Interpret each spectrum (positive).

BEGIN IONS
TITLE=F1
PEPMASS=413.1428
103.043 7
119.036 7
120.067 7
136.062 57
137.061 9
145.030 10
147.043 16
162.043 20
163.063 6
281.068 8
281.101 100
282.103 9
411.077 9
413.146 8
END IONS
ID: Likely N6-Threonylcarbamoyladenosine, CC(O)C(NC(=O)Nc1ncnc2c1ncn2C1OC(CO)C(O)C1O)C(=O)O (C15H20N6O8, [M+H]+). Class: Purine nucleosides. Elutes at 89 s.
Assigned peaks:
m/z 119.036 C5H3N4+
m/z 120.067 C4H10NO3+
m/z 137.061 C8H9O2+
m/z 145.030 C9H5O2+
m/z 163.063 C7H7N4O+
m/z 281.101 C10H13N6O4+
m/z 413.146 precursor
Chance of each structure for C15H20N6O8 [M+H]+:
75% N6-Threonylcarbamoyladenosine, CC(O)C(NC(=O)Nc1ncnc2c1ncn2C1OC(CO)C(O)C1O)C(=O)O
25% not listed

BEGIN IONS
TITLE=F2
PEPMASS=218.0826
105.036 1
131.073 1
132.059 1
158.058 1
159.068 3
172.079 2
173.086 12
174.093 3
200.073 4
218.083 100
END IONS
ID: [M+H]+ of C12H11NO3; best candidate, uncertain: 2-(1-methyl-4-oxoquinolin-2-yl)acetic acid, Cn1c(CC(=O)O)cc(=O)c2ccccc21. Class: Quinolines and derivatives. Elutes at 91 s.
Assigned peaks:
m/z 174.093 C11H12NO+
m/z 200.073 C12H10NO2+
m/z 218.083 precursor
Chance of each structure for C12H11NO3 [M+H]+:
56% 2-(1-methyl-4-oxoquinolin-2-yl)acetic acid, Cn1c(CC(=O)O)cc(=O)c2ccccc21
6% 2-(1-methyl-2-oxoquinolin-4-yl)acetic acid, Cn1c(=O)cc(CC(=O)O)c2ccccc21
38% not listed

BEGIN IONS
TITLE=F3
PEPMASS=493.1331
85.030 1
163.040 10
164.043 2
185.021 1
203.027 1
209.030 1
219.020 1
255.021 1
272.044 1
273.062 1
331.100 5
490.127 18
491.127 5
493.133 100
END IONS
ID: Composition C21H26NaO12+; not identified further. Elutes at 92 s.

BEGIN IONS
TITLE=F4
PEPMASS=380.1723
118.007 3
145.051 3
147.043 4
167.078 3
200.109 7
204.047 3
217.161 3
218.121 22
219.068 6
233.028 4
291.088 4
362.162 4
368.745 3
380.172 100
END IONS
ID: Ion formula probably C19H26NO7+. A better scan would help confirm this. Elutes at 96 s.
Assigned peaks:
m/z 145.051 C6H9O4+
m/z 200.109 C13H14NO+
m/z 217.161 C15H21O+
m/z 218.121 C13H16NO2+
m/z 219.068 C12H11O4+
m/z 291.088 C15H15O6+
m/z 362.162 C19H24NO6+
m/z 380.172 precursor
Chance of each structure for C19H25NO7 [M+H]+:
13% Bruceolline M, CC(C)(O)C(=O)Cc1cn(C2OC(CO)C(O)C(O)C2O)c2ccccc12
87% not listed

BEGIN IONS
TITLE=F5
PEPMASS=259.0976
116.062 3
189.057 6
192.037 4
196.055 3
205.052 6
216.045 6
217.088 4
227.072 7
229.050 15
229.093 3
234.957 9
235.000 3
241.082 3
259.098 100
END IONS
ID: Composition C15H15O4+; not identified further. A better scan would help confirm this. Elutes at 97 s.

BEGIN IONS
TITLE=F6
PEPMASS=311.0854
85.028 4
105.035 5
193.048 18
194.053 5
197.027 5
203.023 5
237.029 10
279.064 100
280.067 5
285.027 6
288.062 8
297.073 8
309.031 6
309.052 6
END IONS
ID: Likely metal adduct ion. Elutes at 100 s.

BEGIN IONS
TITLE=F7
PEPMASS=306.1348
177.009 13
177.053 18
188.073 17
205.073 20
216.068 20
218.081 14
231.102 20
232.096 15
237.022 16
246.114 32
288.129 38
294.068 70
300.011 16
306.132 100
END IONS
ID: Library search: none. No formula scored well. Losses from the precursor: C2H4O2 to 246.114. Elutes at 101 s.

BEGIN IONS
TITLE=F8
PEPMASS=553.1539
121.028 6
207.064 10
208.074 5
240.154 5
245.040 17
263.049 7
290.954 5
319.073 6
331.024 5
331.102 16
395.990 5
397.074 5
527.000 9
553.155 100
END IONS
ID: Ion formula probably C23H30NaO14+. A better scan would help confirm this. Elutes at 102 s.

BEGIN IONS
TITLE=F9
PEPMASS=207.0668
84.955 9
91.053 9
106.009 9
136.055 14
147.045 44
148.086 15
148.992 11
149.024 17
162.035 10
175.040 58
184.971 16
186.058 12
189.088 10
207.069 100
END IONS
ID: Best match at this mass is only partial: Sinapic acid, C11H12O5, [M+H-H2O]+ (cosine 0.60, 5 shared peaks). Tentative formulas, best first: C11H11O4+, score 0.39. Losses from the precursor: CH4O to 175.040, C2H4O2 to 147.045. Elutes at 103 s.

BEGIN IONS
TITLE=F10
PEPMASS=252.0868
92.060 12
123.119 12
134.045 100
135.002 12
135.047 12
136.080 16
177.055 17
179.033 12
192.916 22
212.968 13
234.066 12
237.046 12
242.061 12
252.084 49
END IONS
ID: Composition C12H14NO5+; not identified further. A better scan would help confirm this. Elutes at 103 s.

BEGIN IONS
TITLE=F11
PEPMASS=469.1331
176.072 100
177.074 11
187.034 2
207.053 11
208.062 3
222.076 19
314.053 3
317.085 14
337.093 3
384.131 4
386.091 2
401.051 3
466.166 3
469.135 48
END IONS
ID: Composition C19H26NaO12+; not identified further. A better scan would help confirm this. Much of the strong signal is not assigned to this ion. Elutes at 105 s.

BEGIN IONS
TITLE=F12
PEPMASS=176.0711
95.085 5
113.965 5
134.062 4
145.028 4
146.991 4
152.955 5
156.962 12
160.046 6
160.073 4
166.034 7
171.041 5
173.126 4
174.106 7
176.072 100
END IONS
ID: Composition C10H10NO2+; not identified further. A better scan would help confirm this. Elutes at 105 s.

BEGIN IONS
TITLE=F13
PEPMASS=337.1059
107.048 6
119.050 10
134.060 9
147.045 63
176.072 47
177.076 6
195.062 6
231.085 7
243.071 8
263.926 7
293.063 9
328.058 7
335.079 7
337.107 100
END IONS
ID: Ion formula probably C18H18NaO5+. A better scan would help confirm this. Elutes at 106 s.

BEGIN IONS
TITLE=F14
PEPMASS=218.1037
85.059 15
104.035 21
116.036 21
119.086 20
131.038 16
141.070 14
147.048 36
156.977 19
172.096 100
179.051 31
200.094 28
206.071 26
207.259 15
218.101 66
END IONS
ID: Composition C9H16NO5+; not identified further. A better scan would help confirm this. Elutes at 106 s.

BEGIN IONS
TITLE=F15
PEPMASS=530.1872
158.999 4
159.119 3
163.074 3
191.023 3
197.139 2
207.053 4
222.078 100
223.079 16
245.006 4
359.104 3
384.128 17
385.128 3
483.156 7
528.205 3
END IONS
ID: Likely formula C23H31NO13 ([M+H]+, ion C23H32NO13+). Elutes at 107 s.
Assigned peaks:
m/z 222.078 C11H12NO4+
m/z 483.156 C22H27O12+

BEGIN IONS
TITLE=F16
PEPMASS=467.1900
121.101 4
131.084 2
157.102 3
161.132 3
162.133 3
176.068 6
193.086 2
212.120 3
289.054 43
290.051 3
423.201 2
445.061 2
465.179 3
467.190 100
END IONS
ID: Ion formula probably C21H32NaO10+. A better scan would help confirm this. Elutes at 108 s.
Assigned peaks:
m/z 121.101 C9H13+
m/z 157.102 C12H13+
m/z 193.086 C11H13O3+
m/z 289.054 C9H14NaO9+
m/z 423.201 C20H32NaO8+
m/z 467.190 precursor

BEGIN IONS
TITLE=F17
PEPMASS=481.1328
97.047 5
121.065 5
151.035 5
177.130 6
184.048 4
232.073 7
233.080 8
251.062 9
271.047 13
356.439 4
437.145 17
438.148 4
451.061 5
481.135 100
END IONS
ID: Ion formula probably C22H25O12+. A better scan would help confirm this. Elutes at 108 s.

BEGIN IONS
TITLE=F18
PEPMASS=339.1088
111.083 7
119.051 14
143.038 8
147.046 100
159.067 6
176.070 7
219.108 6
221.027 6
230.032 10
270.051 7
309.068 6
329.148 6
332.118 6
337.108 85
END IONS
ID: Ion formula probably C16H19O8+. Elutes at 109 s.
Assigned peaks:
m/z 119.051 C8H7O+
m/z 147.046 C9H7O2+

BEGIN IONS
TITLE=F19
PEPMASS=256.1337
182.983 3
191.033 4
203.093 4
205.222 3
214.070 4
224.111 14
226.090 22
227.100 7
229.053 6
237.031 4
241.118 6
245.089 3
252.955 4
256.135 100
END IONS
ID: Ion formula probably C16H18NO2+. Elutes at 111 s.

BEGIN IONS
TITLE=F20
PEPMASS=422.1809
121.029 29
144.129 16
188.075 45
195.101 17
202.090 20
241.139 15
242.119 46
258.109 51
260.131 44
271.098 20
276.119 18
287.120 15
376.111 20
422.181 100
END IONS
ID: Ion formula probably C22H24N5O4+. A better scan would help confirm this. Elutes at 111 s.

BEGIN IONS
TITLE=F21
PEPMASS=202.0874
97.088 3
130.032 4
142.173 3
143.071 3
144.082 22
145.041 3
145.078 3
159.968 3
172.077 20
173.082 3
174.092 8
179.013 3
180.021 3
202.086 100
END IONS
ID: Composition C12H12NO2+; not identified further. A better scan would help confirm this. Elutes at 111 s.
Assigned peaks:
m/z 144.082 C10H10N+
m/z 172.077 C11H10NO+
m/z 174.092 C11H12NO+
m/z 202.086 precursor

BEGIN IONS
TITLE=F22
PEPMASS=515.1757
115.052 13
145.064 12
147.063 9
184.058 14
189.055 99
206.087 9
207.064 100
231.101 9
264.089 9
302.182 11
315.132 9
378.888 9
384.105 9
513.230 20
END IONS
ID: Ion formula probably C23H31O13+. A better scan would help confirm this. Elutes at 112 s.

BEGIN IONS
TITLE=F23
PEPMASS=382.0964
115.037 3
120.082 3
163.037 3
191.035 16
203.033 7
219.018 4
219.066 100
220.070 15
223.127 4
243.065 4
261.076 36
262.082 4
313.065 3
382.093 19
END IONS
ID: Ion formula probably C17H20NO7S+. Elutes at 113 s.
Assigned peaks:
m/z 191.035 C10H7O4+
m/z 203.033 C11H7O4+
m/z 219.066 C12H11O4+
m/z 261.076 C14H13O5+

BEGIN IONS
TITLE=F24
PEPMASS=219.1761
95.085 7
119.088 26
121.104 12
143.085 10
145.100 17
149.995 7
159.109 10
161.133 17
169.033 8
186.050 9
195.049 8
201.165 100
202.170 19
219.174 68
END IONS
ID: Ion formula probably C15H23O+. May be an in-source fragment. Elutes at 113 s.
Assigned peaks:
m/z 95.085 C7H11+
m/z 161.133 C12H17+
m/z 201.165 C15H21+
m/z 219.174 precursor

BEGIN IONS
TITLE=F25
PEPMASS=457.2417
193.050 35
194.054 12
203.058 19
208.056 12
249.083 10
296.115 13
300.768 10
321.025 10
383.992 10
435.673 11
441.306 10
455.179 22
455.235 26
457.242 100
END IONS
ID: Ion formula probably C21H38NaO9+. This ion alone may not settle the call. Elutes at 114 s.

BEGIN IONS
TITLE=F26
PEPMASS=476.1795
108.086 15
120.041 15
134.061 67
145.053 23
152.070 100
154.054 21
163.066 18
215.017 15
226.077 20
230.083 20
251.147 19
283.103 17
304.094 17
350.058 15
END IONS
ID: Ion formula probably C20H30NO12+. A better scan would help confirm this. Elutes at 117 s.
Assigned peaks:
m/z 134.061 C8H8NO+
m/z 230.083 C13H12NO3+
m/z 251.147 C18H19O+
m/z 283.103 C10H19O9+
Chance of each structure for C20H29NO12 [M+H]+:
12% NC(=O)C(OC1OC(COC2OC(CO)C(O)C(O)C2O)C(O)C(O)C1O)c1ccccc1
88% not listed

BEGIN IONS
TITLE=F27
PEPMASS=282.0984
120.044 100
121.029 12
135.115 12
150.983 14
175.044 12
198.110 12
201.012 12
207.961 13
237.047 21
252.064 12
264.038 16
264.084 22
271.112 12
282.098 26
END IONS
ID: Composition C13H16NO6+; not identified further. A better scan would help confirm this. Elutes at 118 s.

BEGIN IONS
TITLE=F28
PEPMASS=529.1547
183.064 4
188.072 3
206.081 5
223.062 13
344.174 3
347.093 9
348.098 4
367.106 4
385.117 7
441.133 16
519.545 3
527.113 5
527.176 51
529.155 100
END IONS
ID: Ion formula probably C21H30NaO14+. A better scan would help confirm this. Elutes at 122 s.

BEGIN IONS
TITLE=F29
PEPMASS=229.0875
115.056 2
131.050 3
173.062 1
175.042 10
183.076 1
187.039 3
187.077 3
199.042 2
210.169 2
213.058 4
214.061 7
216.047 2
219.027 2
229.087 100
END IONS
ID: Ion formula probably C14H13O3+. Elutes at 122 s.

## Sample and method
Source: Citrus sinensis
MS platform: maXis 4G
Preparation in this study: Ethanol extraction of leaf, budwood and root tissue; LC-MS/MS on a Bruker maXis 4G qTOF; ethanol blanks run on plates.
Health: Sick
Extract: ethanol
Genotype: rootstock Swingle
Setting: orchard grove
Material: Roots
Strain: Hamlin scion
Disease rating: 3.5
Title: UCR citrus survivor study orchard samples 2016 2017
